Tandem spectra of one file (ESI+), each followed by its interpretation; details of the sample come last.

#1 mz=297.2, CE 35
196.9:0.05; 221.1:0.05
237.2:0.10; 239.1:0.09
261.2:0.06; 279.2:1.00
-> Best ion formula, uncertain: C18H33O3+. This spectrum alone may not be enough to confirm it. Retention time: 91.8 min.

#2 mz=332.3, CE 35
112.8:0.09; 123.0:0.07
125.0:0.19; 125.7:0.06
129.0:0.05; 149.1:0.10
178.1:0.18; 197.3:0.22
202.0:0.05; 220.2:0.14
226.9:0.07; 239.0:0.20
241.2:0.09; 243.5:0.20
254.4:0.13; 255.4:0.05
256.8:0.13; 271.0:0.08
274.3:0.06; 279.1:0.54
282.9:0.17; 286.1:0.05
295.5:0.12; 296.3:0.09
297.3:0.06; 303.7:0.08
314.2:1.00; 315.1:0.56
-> Best ion formula, uncertain: C18H38NO4+. This spectrum alone may not be enough to confirm it. Retention time: 93.1 min.

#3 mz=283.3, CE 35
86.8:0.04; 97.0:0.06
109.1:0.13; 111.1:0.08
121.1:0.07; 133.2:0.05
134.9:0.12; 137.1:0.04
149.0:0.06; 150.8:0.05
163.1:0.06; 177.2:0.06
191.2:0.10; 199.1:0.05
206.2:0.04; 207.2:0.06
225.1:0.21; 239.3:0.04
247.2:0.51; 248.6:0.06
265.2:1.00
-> Best ion formula, uncertain: C18H35O2+. This spectrum alone may not be enough to confirm it. Retention time: 93.2 min.

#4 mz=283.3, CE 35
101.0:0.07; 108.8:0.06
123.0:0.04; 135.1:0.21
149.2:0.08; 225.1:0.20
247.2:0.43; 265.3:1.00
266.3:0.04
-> Best ion formula, uncertain: C18H35O2+. This spectrum alone may not be enough to confirm it. Retention time: 91.9 min.

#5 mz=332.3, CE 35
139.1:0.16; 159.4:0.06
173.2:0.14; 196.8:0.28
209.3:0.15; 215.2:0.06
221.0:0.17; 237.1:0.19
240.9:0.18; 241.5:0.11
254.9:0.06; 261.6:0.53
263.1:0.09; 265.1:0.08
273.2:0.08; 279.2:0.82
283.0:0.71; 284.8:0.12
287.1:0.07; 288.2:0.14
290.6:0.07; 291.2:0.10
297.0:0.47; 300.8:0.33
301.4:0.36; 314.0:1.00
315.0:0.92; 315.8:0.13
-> Best ion formula, uncertain: C18H38NO4+. This spectrum alone may not be enough to confirm it. Retention time: 91.9 min.

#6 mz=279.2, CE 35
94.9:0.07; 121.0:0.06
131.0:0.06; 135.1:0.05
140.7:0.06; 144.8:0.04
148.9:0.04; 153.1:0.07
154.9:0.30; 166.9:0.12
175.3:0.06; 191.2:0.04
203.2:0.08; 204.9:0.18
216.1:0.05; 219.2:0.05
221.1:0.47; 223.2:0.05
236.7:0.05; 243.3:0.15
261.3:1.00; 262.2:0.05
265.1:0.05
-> Best ion formula, uncertain: C18H31O2+. This spectrum alone may not be enough to confirm it. Retention time: 92.3 min.

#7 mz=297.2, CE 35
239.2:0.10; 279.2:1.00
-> The ion is C18H33O3+. A better scan would help confirm this. Retention time: 93.5 min.

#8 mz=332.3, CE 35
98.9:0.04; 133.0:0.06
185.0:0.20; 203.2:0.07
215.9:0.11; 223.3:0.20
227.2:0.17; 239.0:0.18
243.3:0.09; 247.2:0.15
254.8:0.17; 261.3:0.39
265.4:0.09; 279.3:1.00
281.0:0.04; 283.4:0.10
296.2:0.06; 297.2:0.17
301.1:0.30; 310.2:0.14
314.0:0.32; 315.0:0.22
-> Best ion formula, uncertain: C18H38NO4+. This spectrum alone may not be enough to confirm it. Retention time: 91.0 min.

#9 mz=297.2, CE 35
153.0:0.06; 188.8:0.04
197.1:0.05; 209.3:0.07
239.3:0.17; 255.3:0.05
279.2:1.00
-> Best ion formula, uncertain: C18H33O3+. A better scan would help confirm this. Retention time: 92.6 min.

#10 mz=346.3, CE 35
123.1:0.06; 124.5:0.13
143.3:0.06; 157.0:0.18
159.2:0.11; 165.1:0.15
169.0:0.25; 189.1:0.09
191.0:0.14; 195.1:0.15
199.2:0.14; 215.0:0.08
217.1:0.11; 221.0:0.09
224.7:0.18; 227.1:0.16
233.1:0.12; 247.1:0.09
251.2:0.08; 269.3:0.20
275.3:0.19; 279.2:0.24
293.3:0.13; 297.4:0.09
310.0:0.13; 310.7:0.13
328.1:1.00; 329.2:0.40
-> Best ion formula, uncertain: C18H36NO5+. This spectrum alone may not be enough to confirm it. Retention time: 92.1 min.

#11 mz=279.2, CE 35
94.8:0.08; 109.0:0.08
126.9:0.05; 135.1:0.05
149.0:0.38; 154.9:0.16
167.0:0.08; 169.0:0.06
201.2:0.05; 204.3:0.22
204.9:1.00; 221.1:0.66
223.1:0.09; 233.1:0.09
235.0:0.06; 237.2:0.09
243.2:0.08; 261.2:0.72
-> Best ion formula, uncertain: C18H31O2+. This spectrum alone may not be enough to confirm it. Retention time: 93.3 min.

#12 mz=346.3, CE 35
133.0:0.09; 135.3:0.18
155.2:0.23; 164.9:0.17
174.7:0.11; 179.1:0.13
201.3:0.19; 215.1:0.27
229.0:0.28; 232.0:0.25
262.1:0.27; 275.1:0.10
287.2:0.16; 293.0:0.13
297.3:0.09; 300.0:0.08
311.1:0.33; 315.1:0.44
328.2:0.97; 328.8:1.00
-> Best ion formula, uncertain: C18H36NO5+. This spectrum alone may not be enough to confirm it. The spectrum may be mixed. Retention time: 93.4 min.

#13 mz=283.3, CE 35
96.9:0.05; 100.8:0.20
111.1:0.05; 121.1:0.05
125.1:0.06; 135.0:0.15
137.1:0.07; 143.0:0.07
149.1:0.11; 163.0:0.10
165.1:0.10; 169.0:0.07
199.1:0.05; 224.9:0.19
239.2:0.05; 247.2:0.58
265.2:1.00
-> Best ion formula, uncertain: C18H35O2+. This spectrum alone may not be enough to confirm it. Retention time: 94.1 min.

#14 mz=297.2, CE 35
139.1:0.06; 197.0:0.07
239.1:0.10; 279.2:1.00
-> The ion is C18H33O3+. A better scan would help confirm this. Retention time: 93.9 min.

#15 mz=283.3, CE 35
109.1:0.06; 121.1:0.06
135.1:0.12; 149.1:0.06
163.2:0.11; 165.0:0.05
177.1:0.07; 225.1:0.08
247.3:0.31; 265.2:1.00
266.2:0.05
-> Best ion formula, uncertain: C18H35O2+. A better scan would help confirm this. Retention time: 92.3 min.

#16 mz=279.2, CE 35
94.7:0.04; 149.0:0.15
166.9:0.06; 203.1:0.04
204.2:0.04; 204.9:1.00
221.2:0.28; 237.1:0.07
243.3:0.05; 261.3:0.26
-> Best ion formula, uncertain: C16H23O4+. This spectrum alone may not be enough to confirm it. Retention time: 93.6 min.

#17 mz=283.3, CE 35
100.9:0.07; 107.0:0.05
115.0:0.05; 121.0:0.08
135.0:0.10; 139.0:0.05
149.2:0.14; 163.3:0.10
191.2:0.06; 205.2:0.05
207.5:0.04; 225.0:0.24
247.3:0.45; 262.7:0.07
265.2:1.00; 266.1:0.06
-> Best ion formula, uncertain: C18H35O2+. This spectrum alone may not be enough to confirm it. Retention time: 91.2 min.

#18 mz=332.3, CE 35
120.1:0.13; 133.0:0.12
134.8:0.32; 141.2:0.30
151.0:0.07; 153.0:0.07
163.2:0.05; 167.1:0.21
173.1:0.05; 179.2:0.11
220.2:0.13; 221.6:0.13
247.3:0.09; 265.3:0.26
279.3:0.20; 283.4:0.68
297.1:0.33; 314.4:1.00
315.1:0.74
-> Best ion formula, uncertain: C18H38NO4+. This spectrum alone may not be enough to confirm it. Retention time: 92.3 min.

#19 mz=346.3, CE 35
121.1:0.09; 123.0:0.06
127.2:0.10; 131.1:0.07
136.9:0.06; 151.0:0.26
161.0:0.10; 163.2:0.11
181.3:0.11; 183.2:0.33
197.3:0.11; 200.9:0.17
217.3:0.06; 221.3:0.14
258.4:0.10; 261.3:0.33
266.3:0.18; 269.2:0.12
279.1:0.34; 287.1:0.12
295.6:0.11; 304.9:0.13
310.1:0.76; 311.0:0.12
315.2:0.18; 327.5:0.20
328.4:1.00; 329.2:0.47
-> Best ion formula, uncertain: C18H36NO5+. This spectrum alone may not be enough to confirm it. Retention time: 92.5 min.

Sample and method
Mass spectrometer: LTQ-FT (Thermo Fisher Scientific)
Sample: blank injection
Project: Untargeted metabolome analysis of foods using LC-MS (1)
